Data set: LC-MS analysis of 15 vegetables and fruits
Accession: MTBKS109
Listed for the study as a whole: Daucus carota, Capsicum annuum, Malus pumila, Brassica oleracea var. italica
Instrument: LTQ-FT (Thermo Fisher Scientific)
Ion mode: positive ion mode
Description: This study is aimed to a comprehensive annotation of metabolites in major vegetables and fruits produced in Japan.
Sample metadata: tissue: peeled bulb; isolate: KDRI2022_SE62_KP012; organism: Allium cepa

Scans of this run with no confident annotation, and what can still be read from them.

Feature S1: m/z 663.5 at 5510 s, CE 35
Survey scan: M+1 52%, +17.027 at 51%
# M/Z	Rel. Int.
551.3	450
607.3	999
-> Ion formula probably C42H64O4P+. The call may need more than this one scan.

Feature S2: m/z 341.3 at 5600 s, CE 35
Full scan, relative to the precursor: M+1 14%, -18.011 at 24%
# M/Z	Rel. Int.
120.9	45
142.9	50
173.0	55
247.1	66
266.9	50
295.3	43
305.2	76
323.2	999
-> Ion formula probably C23H33O2+. The call may need more than this one scan.

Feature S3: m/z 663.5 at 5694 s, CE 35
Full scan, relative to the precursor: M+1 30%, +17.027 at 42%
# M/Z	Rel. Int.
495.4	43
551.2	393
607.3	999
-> Ion formula probably C42H64O4P+. The call may need more than this one scan.

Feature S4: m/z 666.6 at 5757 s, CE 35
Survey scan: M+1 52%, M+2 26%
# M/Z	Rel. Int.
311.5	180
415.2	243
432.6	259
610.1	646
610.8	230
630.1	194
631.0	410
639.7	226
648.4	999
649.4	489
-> Ion formula probably C41H80NO5+. The call may need more than this one scan.

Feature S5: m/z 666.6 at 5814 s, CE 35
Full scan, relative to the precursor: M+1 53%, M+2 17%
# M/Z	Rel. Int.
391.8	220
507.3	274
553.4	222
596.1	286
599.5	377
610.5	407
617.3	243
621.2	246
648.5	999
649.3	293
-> Ion formula probably C41H80NO5+. The call may need more than this one scan.

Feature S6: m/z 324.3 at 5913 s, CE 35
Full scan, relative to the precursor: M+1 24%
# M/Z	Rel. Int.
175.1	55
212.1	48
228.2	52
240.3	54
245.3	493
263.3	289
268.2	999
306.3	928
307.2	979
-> Ion formula probably C20H38NO2+. The call may need more than this one scan.

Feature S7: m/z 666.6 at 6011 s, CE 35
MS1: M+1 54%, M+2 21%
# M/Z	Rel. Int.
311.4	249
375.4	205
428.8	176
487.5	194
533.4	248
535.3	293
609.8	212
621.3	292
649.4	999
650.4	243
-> Ion formula probably C41H80NO5+. The call may need more than this one scan.

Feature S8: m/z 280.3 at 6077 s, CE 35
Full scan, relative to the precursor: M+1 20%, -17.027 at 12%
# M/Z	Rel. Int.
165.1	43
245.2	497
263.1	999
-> Ion formula probably C18H34NO+. The call may need more than this one scan.

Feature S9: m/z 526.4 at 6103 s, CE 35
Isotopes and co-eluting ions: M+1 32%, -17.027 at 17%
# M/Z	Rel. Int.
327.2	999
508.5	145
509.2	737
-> Ion formula probably C27H60NO8+. The call may need more than this one scan.

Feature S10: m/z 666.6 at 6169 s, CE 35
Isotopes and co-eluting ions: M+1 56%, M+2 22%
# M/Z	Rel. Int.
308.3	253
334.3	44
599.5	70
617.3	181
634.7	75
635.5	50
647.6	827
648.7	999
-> Ion formula probably C41H80NO5+. The call may need more than this one scan.
